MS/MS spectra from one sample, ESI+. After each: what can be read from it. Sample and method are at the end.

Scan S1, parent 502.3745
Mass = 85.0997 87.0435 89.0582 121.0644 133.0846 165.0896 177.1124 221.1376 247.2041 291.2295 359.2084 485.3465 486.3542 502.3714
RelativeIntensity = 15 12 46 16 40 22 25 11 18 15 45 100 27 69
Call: Ion C27H52NO7+, likely [M+NH4]+ of C27H48O7; structure open. (p = 0.81). tR 6.4 min.
Peak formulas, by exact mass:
  85.0997 = C6H13+
  87.0435 = C4H7O2+
  121.0644 = C8H9O+
  165.0896 = C10H13O2+
  247.2041 = C17H27O+
  485.3465 = C27H49O7+ (NH3 lost)
  502.3714 = C27H52NO7+ precursor
Chance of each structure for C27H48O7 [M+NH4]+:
  CCCCCCC(C)(C)c1ccc(OCCOCCOCCOCCOCCOCCO)cc1, p=50%
  none of these, p=50%

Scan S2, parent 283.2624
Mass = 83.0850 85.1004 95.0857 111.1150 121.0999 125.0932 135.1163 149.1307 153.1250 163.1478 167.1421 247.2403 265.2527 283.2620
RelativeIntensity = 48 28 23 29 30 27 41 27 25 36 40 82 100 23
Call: The ion is C18H35O2+. (p = 1.00). tR 6.4 min.
Peak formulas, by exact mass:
  83.0850 = C6H11+
  85.1004 = C6H13+
  95.0857 = C7H11+
  111.1150 = C8H15+
  121.0999 = C9H13+
  135.1163 = C10H15+
  149.1307 = C11H17+
  167.1421 = C11H19O+
  247.2403 = C18H31+ (2 H2O lost)
  283.2620 = C18H35O2+ precursor

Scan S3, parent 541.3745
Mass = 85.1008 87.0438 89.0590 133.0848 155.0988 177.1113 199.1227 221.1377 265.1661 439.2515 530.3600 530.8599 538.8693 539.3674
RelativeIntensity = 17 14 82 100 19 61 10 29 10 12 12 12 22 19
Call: Fragments with one fitting formula: 89.0590 C4H9O2+, 87.0438 C4H7O2+, 85.1008 C6H13+. Possible markers: 89.0590 (polyethylene glycol unit). tR 6.4 min.

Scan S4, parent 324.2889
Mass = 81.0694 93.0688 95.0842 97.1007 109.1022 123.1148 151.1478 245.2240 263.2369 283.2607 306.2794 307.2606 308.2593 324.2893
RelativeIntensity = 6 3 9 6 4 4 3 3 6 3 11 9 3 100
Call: The ion is C20H38NO2+. (p = 1.00). tR 6.4 min.
Peak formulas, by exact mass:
  81.0694 = C6H9+
  93.0688 = C7H9+
  95.0842 = C7H11+
  97.1007 = C7H13+
  151.1478 = C11H19+
  245.2240 = C18H29+ (C2H9NO2 lost)
  283.2607 = C18H35O2+ (C2H3N lost)
  307.2606 = C20H35O2+ (NH3 lost)
  324.2893 = C20H38NO2+ precursor

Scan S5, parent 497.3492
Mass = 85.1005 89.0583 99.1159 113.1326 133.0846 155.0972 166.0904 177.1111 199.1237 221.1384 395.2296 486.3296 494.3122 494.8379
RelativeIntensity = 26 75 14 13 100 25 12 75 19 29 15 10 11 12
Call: Fragments with one fitting formula: 113.1326 C8H17+, 99.1159 C7H15+, 89.0583 C4H9O2+, 85.1005 C6H13+. Possible markers: 89.0583 (polyethylene glycol unit). tR 6.5 min.

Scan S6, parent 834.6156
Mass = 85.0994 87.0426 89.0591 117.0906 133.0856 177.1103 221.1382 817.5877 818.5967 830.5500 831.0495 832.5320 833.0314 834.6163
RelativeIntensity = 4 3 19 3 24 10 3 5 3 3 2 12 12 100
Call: Fragments with one fitting formula: 133.0856 C6H13O3+, 117.0906 C6H13O2+, 89.0591 C4H9O2+, 87.0426 C4H7O2+. Possible markers: 133.0856 (polyethylene glycol unit), 89.0591 (polyethylene glycol unit). tR 6.5 min.

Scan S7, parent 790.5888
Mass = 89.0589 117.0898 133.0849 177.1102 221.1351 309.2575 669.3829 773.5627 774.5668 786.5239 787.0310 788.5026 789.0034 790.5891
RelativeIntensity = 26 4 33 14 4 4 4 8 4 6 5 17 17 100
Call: Ion C39H84NO14+, likely [M+NH4]+ of C39H80O14; structure open. (p = 0.72). tR 6.5 min.
Peak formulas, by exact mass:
  89.0589 = C4H9O2+
  117.0898 = C6H13O2+
  133.0849 = C6H13O3+
  309.2575 = C23H33+
  790.5891 = C39H84NO14+ precursor
Chance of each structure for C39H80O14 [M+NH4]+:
  CCCCCCCCCCCCCOCCOCCOCCOCCOCCOCCOCCOCCOCCOCCOCCOCCOCCO, p=20%
  none of these, p=80%

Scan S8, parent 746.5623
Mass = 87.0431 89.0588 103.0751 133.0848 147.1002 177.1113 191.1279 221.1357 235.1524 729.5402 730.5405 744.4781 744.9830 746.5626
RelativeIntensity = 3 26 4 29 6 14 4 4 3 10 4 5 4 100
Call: Ion C37H80NO13+, likely [M+NH4]+ of C37H76O13; structure open. (p = 0.75). tR 6.5 min.
Peak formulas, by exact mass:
  87.0431 = C4H7O2+
  89.0588 = C4H9O2+
  103.0751 = C5H11O2+
  133.0848 = C6H13O3+
  147.1002 = C7H15O3+
  191.1279 = C12H17NO+•
  221.1357 = C10H21O5+
  235.1524 = C11H23O5+
  746.5626 = C37H80NO13+ precursor
Chance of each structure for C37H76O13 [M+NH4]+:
  CCCCCCCCCCCCCOCCOCCOCCOCCOCCOCCOCCOCCOCCOCCOCCOCCO, p=31%
  none of these, p=69%

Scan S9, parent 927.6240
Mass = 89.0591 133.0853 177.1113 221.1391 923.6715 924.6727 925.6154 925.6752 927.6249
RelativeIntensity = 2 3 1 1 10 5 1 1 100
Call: Fragments with one fitting formula: 133.0853 C6H13O3+, 89.0591 C4H9O2+. Possible markers: 133.0853 (polyethylene glycol unit), 89.0591 (polyethylene glycol unit). tR 6.5 min.

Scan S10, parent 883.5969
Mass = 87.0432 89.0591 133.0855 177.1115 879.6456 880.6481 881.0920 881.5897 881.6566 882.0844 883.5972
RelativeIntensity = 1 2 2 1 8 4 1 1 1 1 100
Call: Fragments with one fitting formula: 133.0855 C6H13O3+, 89.0591 C4H9O2+, 87.0432 C4H7O2+. Possible markers: 133.0855 (polyethylene glycol unit), 89.0591 (polyethylene glycol unit). tR 6.6 min.

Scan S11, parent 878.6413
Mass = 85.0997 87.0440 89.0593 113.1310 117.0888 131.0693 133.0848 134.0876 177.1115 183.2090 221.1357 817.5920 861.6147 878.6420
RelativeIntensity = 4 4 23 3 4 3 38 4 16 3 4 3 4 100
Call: Fragments with one fitting formula: 113.1310 C8H17+, 89.0593 C4H9O2+, 87.0440 C4H7O2+, 85.0997 C6H13+. Possible markers: 89.0593 (polyethylene glycol unit). tR 6.6 min.

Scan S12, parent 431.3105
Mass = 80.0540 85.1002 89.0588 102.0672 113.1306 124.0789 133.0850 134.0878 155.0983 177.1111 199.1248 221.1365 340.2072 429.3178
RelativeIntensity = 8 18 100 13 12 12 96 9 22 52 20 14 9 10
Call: Fragments with one fitting formula: 89.0588 C4H9O2+, 85.1002 C6H13+. Possible markers: 89.0588 (polyethylene glycol unit). Tentative formulas, best first: C22H43N2O6+ (score 0.14, explains 54%). tR 6.6 min.

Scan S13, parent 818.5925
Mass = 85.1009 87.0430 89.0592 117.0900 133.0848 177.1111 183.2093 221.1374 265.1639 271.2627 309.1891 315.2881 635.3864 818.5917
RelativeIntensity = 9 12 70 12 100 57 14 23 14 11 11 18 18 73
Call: Fragments with one fitting formula: 89.0592 C4H9O2+, 87.0430 C4H7O2+, 85.1009 C6H13+. Possible markers: 89.0592 (polyethylene glycol unit). tR 6.6 min.

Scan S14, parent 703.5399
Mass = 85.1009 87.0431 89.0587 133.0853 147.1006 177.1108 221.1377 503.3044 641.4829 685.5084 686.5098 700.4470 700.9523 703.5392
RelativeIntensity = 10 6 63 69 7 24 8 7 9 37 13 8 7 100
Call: Best ion formula, uncertain: C35H76NO12+. What was isolated is the M+1 isotope of that ion. (p = 0.54). tR 6.7 min.

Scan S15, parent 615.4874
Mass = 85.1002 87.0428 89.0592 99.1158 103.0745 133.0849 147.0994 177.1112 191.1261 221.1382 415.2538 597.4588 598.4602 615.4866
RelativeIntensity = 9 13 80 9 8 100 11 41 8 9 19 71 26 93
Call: Fragments with one fitting formula: 99.1158 C7H15+, 89.0592 C4H9O2+, 87.0428 C4H7O2+, 85.1002 C6H13+. Possible markers: 89.0592 (polyethylene glycol unit). tR 6.7 min.

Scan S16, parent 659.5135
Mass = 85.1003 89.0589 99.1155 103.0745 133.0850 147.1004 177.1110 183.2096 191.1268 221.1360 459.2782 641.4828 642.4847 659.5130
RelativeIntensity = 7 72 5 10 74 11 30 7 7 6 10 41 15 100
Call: Best ion formula, uncertain: C33H72NO11+. What was isolated is the M+1 isotope of that ion. (p = 0.60). tR 6.7 min.

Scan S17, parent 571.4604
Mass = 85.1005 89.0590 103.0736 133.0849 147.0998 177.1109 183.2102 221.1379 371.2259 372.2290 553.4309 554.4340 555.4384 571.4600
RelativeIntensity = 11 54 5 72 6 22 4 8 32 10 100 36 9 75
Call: Fragments with one fitting formula: 89.0590 C4H9O2+, 85.1005 C6H13+. Possible markers: 89.0590 (polyethylene glycol unit). tR 6.7 min.

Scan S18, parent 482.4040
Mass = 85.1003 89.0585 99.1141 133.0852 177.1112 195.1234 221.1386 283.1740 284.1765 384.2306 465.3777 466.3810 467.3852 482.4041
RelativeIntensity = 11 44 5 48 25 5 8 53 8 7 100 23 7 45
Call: Ion C25H56NO7+, likely [M+NH4]+ of C25H52O7; structure open. Likely class: Organooxygen compounds. (p = 0.89). tR 6.7 min.
Peak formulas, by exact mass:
  85.1003 = C6H13+
  283.1740 = C12H27O7+
  465.3777 = C25H53O7+ (NH3 lost)
  482.4041 = C25H56NO7+ precursor
Chance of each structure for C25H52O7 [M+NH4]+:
  CCCCCCCCCCCCCOCCOCCOCCOCCOCCOCCO, p=33%
  CC(C)CCCCCCCCCCOCCOCCOCCOCCOCCOCCO, p=15%
  none of these, p=52%

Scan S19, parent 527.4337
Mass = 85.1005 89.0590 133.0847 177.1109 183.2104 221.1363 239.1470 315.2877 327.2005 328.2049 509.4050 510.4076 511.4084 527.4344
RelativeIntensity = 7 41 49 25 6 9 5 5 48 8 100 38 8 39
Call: Ion C27H60NO8+, likely [M+NH4]+ of C27H56O8; structure open. What was isolated is the M+1 isotope of that ion. (p = 0.81). tR 6.7 min.

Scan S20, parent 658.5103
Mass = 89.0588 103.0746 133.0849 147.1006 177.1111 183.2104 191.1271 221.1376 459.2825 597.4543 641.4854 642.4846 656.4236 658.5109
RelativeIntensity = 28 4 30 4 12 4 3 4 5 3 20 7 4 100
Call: Fragments with one fitting formula: 89.0588 C4H9O2+. Possible markers: 89.0588 (polyethylene glycol unit). tR 6.8 min.

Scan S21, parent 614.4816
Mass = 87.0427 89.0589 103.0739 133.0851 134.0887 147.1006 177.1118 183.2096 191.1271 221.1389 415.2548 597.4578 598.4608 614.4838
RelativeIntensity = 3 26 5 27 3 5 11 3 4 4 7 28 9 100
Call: The ion is C31H68NO10+. Likely class: Organooxygen compounds. (p = 0.98). tR 6.8 min.
Peak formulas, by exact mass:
  87.0427 = C4H7O2+
  89.0589 = C4H9O2+
  103.0739 = C5H11O2+
  133.0851 = C6H13O3+
  147.1006 = C7H15O3+
  183.2096 = C13H27+
  191.1271 = C9H19O4+
  221.1389 = C13H19NO2+•
  614.4838 = C31H68NO10+ precursor

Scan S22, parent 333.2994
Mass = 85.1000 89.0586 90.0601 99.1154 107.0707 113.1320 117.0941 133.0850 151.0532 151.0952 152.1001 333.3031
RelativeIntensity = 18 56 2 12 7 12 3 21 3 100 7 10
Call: Tentatively 2-[2-(2-tridecoxyethoxy)ethoxy]ethanol, CCCCCCCCCCCCCOCCOCCOCCO or a related isomer (C19H40O4, [M+H]+). Likely class: Organooxygen compounds. (p = 0.61). tR 6.8 min.
Peak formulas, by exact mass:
  85.1000 = C6H13+
  99.1154 = C7H15+
  113.1320 = C8H17+
  151.0952 = C6H15O4+
Chance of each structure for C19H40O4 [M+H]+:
  2-[2-(2-tridecoxyethoxy)ethoxy]ethanol, CCCCCCCCCCCCCOCCOCCOCCO, p=61%
  2-[2-[2-(11-methyldodecoxy)ethoxy]ethoxy]ethanol, CC(C)CCCCCCCCCCOCCOCCOCCO, p=4%
  none of these, p=35%

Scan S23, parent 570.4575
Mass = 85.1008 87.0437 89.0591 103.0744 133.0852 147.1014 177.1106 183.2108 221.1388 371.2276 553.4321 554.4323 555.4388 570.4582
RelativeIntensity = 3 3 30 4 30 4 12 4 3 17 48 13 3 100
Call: Fragments with one fitting formula: 147.1014 C7H15O3+, 89.0591 C4H9O2+, 87.0437 C4H7O2+, 85.1008 C6H13+. Possible markers: 89.0591 (polyethylene glycol unit). tR 6.8 min.

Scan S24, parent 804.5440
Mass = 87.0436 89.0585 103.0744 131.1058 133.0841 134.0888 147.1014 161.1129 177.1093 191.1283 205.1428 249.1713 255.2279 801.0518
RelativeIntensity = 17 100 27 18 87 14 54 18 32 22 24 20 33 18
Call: Fragments with one fitting formula: 147.1014 C7H15O3+, 89.0585 C4H9O2+, 87.0436 C4H7O2+. Possible markers: 89.0585 (polyethylene glycol unit). tR 6.8 min.

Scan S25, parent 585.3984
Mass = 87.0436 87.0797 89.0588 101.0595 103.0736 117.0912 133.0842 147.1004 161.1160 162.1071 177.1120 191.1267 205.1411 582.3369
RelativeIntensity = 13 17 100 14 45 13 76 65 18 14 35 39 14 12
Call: Best ion formula, uncertain: C32H57O9+. (p = 0.57). tR 6.9 min.
Peak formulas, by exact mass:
  87.0436 = C4H7O2+
  87.0797 = C5H11O+
  101.0595 = C5H9O2+
  103.0736 = C5H11O2+
  117.0912 = C6H13O2+
  147.1004 = C7H15O3+
  161.1160 = C8H17O3+
  191.1267 = C9H19O4+
  205.1411 = C10H21O4+

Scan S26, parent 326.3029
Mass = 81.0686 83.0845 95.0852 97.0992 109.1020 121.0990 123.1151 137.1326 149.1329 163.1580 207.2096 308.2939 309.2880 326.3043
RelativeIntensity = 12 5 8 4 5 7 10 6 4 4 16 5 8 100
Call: The ion is C20H40NO2+. This scan alone may not settle the call. (p = 0.96). tR 6.9 min.
Peak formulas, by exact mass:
  81.0686 = C6H9+
  83.0845 = C6H11+
  95.0852 = C7H11+
  123.1151 = C9H15+
  137.1326 = C10H17+
  207.2096 = C15H27+
  308.2939 = C20H38NO+ (H2O lost)
  326.3043 = C20H40NO2+ precursor

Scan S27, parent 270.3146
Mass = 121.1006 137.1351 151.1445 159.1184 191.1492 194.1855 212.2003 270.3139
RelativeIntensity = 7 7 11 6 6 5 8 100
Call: The ion is C18H40N+. This scan alone may not settle the call. tR 7.1 min.

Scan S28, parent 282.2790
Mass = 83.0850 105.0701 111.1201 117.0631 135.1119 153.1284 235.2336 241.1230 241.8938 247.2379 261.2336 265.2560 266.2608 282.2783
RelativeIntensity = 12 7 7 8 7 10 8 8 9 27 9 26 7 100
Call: The ion is C18H36NO+. tR 7.2 min.

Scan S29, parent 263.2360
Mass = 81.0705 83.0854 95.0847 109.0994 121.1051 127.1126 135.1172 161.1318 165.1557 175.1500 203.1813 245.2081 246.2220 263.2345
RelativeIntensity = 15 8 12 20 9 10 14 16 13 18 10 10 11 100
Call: The ion is C18H31O+. tR 7.3 min.

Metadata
Organism: Homo sapiens
Mass spectrometer: maXis
Study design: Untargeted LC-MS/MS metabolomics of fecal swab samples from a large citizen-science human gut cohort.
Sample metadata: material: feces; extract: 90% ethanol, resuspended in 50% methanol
Title: AmericanGut3K dataset
Repository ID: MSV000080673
